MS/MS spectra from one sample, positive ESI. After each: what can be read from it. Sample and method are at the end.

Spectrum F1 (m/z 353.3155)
67.0542  4
69.0698  3
81.0697  6 C6H9+
95.0851  5 C7H11+
109.1009  11 C8H13+
119.0850  3
154.1226  100 C9H16NO+
171.1495  18 C9H19N2O+
182.1537  3
200.8633  3
267.8024  3
Best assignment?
C21H41N2O2+; most likely C21H40N2O2 as [M+H]+. No structure assigned. Observed at 16.3 min.

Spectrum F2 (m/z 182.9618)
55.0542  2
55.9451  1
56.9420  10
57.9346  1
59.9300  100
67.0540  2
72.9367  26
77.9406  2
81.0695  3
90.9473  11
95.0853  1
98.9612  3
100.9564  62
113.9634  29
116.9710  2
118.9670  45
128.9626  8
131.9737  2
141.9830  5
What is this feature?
Reads as inorganic or metal-containing ion. Observed at 15.3 min.

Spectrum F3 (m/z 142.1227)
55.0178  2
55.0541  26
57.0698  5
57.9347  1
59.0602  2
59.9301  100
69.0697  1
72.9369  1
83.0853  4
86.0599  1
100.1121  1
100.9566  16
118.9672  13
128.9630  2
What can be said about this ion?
Best ion formula, uncertain: C8H16NO+. This spectrum alone may not be enough to confirm it. Some main peaks are unassigned, so the spectrum may be mixed. Observed at 13.6 min.

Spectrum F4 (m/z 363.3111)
89.0595  100
95.0855  9 C7H11+
133.0855  14
224.9713  5
What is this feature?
Likely 3,6,9,12-Tetraoxatetracosan-1-ol, CCCCCCCCCCCCOCCOCCOCCOCCO or a close isomer (C20H42O5, [M+H]+). Class: Organooxygen compounds. Observed at 16.4 min.
Structure candidates for C20H42O5 [M+H]+, most likely first: 3,6,9,12-Tetraoxatetracosan-1-ol, CCCCCCCCCCCCOCCOCCOCCOCCO 0.43; 1-[2-[2-[2-(2-hexoxyethoxy)ethoxy]ethoxy]ethoxy]hexane, CCCCCCOCCOCCOCCOCCOCCCCCC 0.13; 1-[2-[2-[2-(2-pentoxyethoxy)ethoxy]ethoxy]ethoxy]heptane, CCCCCCCOCCOCCOCCOCCOCCCCC 0.12; 2-[2-[2-[2-(4-methylundecoxy)ethoxy]ethoxy]ethoxy]ethanol, CCCCCCCC(C)CCCOCCOCCOCCOCCO 0.05; 2-[2-[2-[2-(5-methylundecoxy)ethoxy]ethoxy]ethoxy]ethanol, CCCCCCC(C)CCCCOCCOCCOCCOCCO 0.04; something else 0.23

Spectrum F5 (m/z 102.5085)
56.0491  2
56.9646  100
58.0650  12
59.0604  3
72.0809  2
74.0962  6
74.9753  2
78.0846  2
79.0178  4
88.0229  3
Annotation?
No confident formula. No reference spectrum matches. Observed at 13.5 min.

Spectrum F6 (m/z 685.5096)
87.0439  15 C4H7O2+
89.0595  100 C4H9O2+
105.0842  6
118.9396  7
133.0860  42 C6H13O3+
150.8123  6
177.1107  6
282.7568  5
612.4816  7
What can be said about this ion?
Best ion formula, uncertain: C35H73O12+. This ion alone may not settle the call. Observed at 14.2 min.

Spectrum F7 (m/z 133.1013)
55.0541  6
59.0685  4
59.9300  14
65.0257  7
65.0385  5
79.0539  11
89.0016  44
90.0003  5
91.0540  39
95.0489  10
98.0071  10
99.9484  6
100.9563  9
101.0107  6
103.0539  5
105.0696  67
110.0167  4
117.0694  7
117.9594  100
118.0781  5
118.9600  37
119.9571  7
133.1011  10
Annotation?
Composition C10H13+; not identified further. Some main peaks are unassigned, so the spectrum may be mixed. Observed at 12.2 min.

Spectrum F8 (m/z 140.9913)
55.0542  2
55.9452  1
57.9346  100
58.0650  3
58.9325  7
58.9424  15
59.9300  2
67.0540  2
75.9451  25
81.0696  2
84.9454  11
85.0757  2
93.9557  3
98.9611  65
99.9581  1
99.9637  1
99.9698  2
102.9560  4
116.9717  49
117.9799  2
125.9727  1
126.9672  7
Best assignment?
Reads as inorganic or metal-containing ion. Observed at 14.3 min.

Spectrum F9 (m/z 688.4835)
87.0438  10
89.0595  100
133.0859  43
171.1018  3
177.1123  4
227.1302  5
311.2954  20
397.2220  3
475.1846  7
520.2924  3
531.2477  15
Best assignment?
Fragments with one fitting formula: 133.0859 C6H13O3+, 89.0595 C4H9O2+, 87.0438 C4H7O2+. Ranked ion formulas (unconfirmed): C33H70NO13+ (64% of fragment height). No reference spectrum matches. Observed at 16.3 min.

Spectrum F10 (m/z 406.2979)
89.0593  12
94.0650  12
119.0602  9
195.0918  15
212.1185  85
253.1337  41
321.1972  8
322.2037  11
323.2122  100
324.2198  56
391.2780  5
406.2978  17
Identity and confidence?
Fragments with one fitting formula: 119.0602 C7H7N2+, 94.0650 C6H8N+, 89.0593 C4H9O2+. Ranked ion formulas (unconfirmed): C21H44NO4S+ (90% of fragment height). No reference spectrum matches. Observed at 17.0 min.

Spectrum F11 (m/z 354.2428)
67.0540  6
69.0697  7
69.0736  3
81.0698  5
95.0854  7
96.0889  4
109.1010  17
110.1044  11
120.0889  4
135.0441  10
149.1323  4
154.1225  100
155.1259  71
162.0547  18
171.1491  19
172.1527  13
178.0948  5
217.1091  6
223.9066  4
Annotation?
Fragments with one fitting formula: 154.1225 C9H16NO+, 109.1010 C8H13+, 95.0854 C7H11+, 81.0698 C6H9+, 69.0697 C5H9+, 67.0540 C5H7+. No confident formula. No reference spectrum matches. Observed at 12.1 min.

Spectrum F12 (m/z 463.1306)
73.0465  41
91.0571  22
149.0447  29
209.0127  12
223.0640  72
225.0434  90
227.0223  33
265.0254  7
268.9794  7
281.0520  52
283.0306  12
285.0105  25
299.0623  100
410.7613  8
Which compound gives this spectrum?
No confident formula. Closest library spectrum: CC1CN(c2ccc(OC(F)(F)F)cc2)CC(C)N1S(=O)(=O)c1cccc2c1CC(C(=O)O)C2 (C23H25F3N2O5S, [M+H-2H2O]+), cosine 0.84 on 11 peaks; too weak to name it. Observed at 14.1 min.

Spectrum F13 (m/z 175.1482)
55.0543  7 C4H7+
55.9981  6
57.9348  7
81.0704  5 C6H9+ (C7H10 lost)
91.0539  20 C7H7+ (C6H12 lost)
92.9033  100
98.9613  21
105.0696  46 C8H9+ (C5H10 lost)
110.9139  20
116.9719  17
117.0698  6 C9H9+ (C4H10 lost)
119.0854  75 C9H11+ (C4H8 lost)
125.0012  5
131.0857  7 C10H11+ (C3H8 lost)
133.1011  91 C10H13+ (C3H6 lost)
133.9298  28
146.0832  6
151.9409  12
Best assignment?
Composition C13H19+; not identified further. Observed at 13.1 min.

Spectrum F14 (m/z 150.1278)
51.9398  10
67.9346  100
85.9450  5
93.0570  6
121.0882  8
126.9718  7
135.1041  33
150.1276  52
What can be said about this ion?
Composition C10H16N+; not identified further. Some main peaks are unassigned, so the spectrum may be mixed. Observed at 14.1 min.

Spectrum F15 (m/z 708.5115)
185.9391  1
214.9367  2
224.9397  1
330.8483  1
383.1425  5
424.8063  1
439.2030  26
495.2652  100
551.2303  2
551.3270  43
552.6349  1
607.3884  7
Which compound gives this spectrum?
Ranked ion formulas (unconfirmed): C44H71NO4P+ (76% of fragment height). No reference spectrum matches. Observed at 15.5 min.

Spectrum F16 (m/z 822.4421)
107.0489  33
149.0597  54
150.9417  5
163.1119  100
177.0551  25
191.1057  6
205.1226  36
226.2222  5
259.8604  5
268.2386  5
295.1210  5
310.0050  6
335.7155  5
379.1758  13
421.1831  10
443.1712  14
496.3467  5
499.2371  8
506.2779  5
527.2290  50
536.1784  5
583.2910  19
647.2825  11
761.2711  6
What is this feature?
Fragments with one fitting formula: 163.1119 C11H15O+, 107.0489 C7H7O+. No confident formula. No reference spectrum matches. Observed at 14.1 min.

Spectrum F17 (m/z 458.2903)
95.0859  6 C7H11+
154.1227  6 C9H16NO+
244.1339  11
256.1335  24 C16H18NO2+
258.1478  9 C16H20NO2+
272.1291  6
274.1446  23
283.1212  6
284.1291  15
285.1433  6
286.1464  6
296.1655  10
300.1228  6 C17H18NO4+
302.1757  100 C18H24NO3+
308.1639  6
310.2175  12
329.1605  8
330.1703  31 C19H24NO4+
338.2123  30
342.2072  14
354.2083  14
356.2196  9
356.2600  10
366.2063  12
384.2544  28
412.2490  22 C25H34NO4+ (C2H6O lost)
430.2940  13 C26H40NO4+ (CO lost)
458.2923  18 precursor
Best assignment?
Best ion formula, uncertain: C27H40NO5+. Observed at 14.2 min.

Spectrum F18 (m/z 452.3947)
89.0594  100
133.0860  39
197.1905  6 C13H25O+
239.1492  11 C10H23O6+
359.3885  5
431.8810  7
Which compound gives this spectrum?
[M+NH4]+ of C24H50O6; a weak lead is CCCCCCCCCCCCCCOCCOCCOCCOCCOCCO or something close to it. Class: Organooxygen compounds. Observed at 13.7 min.
Structure candidates for C24H50O6 [M+NH4]+, most likely first: CCCCCCCCCCCCCCOCCOCCOCCOCCOCCO 0.42; something else 0.58

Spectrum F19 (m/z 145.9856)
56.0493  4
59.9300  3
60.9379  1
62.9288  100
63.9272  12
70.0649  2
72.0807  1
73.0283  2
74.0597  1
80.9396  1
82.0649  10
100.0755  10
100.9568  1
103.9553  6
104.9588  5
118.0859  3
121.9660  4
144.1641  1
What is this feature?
Reads as inorganic or metal-containing ion. Observed at 13.5 min.

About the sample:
Organism or sample type: Piper
Acquired on: Orbitrap ID-X
Preparation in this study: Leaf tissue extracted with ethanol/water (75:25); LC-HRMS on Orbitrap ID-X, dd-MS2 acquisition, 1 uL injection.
Extract: ethanol/water 75:25
Material: leaf
Method: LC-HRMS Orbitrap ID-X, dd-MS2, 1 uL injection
Project: Piper Plants LC-HRMS Screening
